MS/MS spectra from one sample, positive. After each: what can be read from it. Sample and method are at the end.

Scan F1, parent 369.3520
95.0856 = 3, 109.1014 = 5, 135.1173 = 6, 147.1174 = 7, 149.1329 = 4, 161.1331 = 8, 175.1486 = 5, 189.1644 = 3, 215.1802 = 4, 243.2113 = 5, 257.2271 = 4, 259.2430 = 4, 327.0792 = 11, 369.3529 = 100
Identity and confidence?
[M+H-H2O]+ of C27H46O; best candidate, uncertain: Cholesterol, CC(C)CCCC(C)C1CCC2C3CC=C4CC(O)CCC4(C)C3CCC12C. Likely class: Steroids and steroid derivatives. RT 1806 s.
Peak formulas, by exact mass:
m/z 369.3529 precursor
m/z 259.2430 C19H31+
m/z 257.2271 C19H29+
m/z 243.2113 C18H27+
m/z 215.1802 C16H23+
m/z 189.1644 C14H21+
m/z 175.1486 C13H19+
m/z 161.1331 C12H17+
m/z 149.1329 C11H17+
m/z 147.1174 C11H15+
m/z 135.1173 C10H15+
m/z 109.1014 C8H13+
m/z 95.0856 C7H11+
Possible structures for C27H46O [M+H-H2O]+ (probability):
Cholesterol, CC(C)CCCC(C)C1CCC2C3CC=C4CC(O)CCC4(C)C3CCC12C 59%
other 41%

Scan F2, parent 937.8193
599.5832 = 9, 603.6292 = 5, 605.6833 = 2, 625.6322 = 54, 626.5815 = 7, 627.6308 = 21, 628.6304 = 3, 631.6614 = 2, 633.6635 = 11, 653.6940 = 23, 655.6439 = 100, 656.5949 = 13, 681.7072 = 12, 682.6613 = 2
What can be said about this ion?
Ion formula C59H110NaO6+; adduct and structure open. This scan alone may not settle the call. RT 1767 s.

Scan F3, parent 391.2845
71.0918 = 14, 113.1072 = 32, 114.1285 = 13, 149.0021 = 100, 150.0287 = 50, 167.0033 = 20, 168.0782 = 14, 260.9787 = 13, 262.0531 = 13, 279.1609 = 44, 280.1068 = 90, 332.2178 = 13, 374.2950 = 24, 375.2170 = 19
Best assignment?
Tentative composition C24H39O4+. Some main peaks are unassigned, so the spectrum may be mixed. RT 1749 s.

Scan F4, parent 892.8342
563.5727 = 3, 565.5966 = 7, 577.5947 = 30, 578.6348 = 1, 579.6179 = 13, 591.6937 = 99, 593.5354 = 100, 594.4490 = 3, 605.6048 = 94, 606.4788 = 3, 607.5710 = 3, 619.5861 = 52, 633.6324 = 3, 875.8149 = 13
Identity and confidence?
Tentative composition C56H110NO6+. RT 1745 s.

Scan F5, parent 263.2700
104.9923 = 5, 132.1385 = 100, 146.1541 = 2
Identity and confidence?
Tentative composition C14H35N2O2+. RT 1779 s.
Peak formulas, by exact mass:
m/z 132.1385 C7H18NO+

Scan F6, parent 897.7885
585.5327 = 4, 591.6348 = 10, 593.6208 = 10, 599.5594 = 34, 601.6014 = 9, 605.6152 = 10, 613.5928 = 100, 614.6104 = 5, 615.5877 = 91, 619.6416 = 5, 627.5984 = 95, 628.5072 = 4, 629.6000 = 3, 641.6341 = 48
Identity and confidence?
Tentative composition C56H106NaO6+. This scan alone may not settle the call. RT 1752 s.

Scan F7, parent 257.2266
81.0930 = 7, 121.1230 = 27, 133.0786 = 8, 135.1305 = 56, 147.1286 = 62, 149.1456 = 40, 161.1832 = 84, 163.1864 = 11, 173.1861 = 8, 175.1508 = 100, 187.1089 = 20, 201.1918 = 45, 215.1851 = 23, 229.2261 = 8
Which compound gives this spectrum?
Ion formula C19H29+; adduct and structure open. This scan alone may not settle the call. Some main peaks are unassigned, so the spectrum may be mixed. RT 1761 s.

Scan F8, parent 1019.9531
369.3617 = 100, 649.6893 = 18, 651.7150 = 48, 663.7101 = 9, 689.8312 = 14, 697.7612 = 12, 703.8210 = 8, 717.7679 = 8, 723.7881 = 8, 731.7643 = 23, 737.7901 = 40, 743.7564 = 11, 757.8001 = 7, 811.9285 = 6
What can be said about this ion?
Tentative composition C72H123O2+. This scan alone may not settle the call. Some main peaks are unassigned, so the spectrum may be mixed. RT 1758 s.

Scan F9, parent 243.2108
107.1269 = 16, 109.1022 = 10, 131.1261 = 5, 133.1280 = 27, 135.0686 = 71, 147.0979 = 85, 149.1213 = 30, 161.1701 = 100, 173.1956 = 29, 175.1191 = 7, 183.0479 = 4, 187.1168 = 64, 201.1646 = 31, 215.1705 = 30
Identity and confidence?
Ion formula C18H27+; adduct and structure open. This scan alone may not settle the call. Some main peaks are unassigned, so the spectrum may be mixed. RT 1760 s.

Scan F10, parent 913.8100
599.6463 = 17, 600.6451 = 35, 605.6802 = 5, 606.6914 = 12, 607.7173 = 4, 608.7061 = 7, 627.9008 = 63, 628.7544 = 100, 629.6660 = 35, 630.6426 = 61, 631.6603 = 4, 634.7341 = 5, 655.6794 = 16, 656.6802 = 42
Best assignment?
Tentative composition C57H108NaO6+. The selected precursor is its M+2 isotope peak. RT 1770 s.

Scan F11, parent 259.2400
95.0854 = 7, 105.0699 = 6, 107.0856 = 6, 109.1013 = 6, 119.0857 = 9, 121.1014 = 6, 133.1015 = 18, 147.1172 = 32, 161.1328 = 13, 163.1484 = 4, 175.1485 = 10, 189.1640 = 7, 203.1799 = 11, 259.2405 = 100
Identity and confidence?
Small ions: 109.1013 C8H13+, 95.0854 C7H11+. RT 1763 s.

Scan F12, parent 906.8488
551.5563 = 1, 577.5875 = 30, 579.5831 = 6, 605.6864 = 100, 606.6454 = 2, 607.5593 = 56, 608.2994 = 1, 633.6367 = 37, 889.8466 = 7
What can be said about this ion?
Tentative composition C57H112NO6+. RT 1767 s.

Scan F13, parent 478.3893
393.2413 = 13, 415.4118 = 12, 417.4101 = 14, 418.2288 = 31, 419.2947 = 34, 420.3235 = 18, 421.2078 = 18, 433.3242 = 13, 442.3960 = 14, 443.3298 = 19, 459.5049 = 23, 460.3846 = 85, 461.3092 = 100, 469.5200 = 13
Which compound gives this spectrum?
Tentative composition C29H52NO4+. RT 1815 s.

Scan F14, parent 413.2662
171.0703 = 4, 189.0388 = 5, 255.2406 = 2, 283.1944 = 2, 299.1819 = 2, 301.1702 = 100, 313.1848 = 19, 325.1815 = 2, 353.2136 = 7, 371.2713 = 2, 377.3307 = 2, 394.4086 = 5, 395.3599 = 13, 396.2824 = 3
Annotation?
Ion formula C24H38NaO4+; adduct and structure open. This scan alone may not settle the call. RT 1740 s.

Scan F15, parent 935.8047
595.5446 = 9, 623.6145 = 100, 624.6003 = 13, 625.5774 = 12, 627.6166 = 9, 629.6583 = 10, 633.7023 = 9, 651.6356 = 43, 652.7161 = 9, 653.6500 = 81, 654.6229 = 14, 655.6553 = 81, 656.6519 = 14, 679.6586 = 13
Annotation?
Ion formula C59H108NaO6+; adduct and structure open. This scan alone may not settle the call. RT 1738 s.

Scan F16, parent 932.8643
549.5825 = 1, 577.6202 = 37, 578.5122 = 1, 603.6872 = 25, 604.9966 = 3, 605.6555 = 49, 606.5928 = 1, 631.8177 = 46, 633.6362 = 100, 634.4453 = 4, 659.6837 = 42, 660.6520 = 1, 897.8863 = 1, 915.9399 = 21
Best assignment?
Tentative composition C59H114NO6+. This scan alone may not settle the call. RT 1763 s.

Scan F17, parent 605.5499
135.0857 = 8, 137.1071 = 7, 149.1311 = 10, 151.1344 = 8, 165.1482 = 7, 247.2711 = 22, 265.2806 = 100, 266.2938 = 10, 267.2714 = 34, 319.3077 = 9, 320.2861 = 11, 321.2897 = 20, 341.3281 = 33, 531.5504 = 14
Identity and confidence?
Tentative composition C39H73O4+. RT 1735 s.

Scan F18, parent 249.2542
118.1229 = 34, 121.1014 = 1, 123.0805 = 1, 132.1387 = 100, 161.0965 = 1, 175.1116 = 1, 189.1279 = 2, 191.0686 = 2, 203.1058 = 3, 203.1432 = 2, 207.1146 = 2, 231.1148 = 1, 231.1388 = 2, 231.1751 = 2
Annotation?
Small ions: 132.1387 C7H18NO+, 118.1229 C6H16NO+. RT 1787 s.

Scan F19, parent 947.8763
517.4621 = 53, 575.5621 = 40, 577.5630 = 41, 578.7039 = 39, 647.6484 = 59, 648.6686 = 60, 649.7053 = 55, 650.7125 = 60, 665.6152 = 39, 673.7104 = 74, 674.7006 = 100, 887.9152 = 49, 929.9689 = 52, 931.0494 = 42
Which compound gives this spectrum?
Tentative composition C59H115N2O6+. This scan alone may not settle the call. RT 1773 s.

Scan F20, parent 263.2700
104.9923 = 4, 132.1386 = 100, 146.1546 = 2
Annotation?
Tentative composition C14H35N2O2+. RT 1750 s.
Peak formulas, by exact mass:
m/z 132.1386 C7H18NO+

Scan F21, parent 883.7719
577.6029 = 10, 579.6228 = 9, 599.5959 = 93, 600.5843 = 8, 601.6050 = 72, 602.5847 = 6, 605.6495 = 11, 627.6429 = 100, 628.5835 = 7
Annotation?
C55H104NaO6+; most likely C55H104O6 as [M+Na]+. No structure assigned. Likely class: Glycerolipids. This scan alone may not settle the call. RT 1735 s.
Peak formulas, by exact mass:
m/z 599.5959 C38H79O4+

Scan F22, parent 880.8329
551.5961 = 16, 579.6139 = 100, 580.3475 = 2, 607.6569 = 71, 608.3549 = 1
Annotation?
Tentative composition C55H110NO6+. RT 1769 s.

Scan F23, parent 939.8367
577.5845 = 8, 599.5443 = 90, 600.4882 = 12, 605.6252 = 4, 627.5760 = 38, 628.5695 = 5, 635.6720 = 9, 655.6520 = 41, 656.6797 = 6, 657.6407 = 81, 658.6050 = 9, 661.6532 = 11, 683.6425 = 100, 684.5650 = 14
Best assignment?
Tentative composition C61H111O6+. This scan alone may not settle the call. RT 1817 s.

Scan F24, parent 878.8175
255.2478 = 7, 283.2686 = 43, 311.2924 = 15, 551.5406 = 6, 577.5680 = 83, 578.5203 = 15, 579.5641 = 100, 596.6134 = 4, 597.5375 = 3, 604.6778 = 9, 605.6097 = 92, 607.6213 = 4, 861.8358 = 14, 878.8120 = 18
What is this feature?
Tentative composition C55H108NO6+. This scan alone may not settle the call. RT 1743 s.

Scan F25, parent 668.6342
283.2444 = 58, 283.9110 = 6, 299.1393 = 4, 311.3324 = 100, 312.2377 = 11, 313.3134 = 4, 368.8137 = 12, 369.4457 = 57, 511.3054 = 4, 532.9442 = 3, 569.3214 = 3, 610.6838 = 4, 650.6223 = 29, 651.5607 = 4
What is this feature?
Tentative composition C45H82NO2+. RT 1765 s.

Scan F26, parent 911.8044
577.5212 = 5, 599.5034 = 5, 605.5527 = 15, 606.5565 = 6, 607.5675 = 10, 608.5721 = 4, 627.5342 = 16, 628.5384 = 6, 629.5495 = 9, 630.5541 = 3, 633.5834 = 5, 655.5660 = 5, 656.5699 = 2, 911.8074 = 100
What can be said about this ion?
C57H108NaO6+; most likely C57H108O6 as [M+Na]+. No structure assigned. Likely class: Glycerolipids. RT 1767 s.
Peak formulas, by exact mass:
m/z 911.8074 precursor
m/z 655.5660 C41H76NaO4+
m/z 633.5834 C41H77O4+
m/z 627.5342 C39H72NaO4+
m/z 607.5675 C39H75O4+
m/z 605.5527 C39H73O4+
m/z 599.5034 C37H68NaO4+
m/z 577.5212 C37H69O4+

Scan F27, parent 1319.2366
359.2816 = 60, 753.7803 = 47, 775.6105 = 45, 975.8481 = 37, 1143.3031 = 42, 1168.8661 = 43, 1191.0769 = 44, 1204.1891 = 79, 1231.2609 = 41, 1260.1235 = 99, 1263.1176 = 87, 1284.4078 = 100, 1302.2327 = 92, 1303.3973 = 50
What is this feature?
Tentative composition C90H160NO4+. This ion alone may not settle the call. Some main peaks are unassigned, so the spectrum may be mixed. RT 1756 s.

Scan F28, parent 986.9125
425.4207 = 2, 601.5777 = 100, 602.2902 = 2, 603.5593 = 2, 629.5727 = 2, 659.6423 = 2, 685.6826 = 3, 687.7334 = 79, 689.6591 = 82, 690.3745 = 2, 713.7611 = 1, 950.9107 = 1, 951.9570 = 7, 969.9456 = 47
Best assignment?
C63H120NO6+; most likely C63H116O6 as [M+NH4]+. No structure assigned. RT 1822 s.

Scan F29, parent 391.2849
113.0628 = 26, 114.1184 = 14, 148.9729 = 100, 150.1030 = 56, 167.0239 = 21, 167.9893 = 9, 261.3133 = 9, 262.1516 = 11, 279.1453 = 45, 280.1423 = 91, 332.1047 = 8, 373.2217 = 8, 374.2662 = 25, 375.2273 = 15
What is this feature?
Ion formula C24H39O4+; adduct and structure open. This scan alone may not settle the call. Some main peaks are unassigned, so the spectrum may be mixed. RT 1784 s.

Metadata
Organism or sample type: Homo sapiens
Mass spectrometer: LTQ Velos ETD
Preparation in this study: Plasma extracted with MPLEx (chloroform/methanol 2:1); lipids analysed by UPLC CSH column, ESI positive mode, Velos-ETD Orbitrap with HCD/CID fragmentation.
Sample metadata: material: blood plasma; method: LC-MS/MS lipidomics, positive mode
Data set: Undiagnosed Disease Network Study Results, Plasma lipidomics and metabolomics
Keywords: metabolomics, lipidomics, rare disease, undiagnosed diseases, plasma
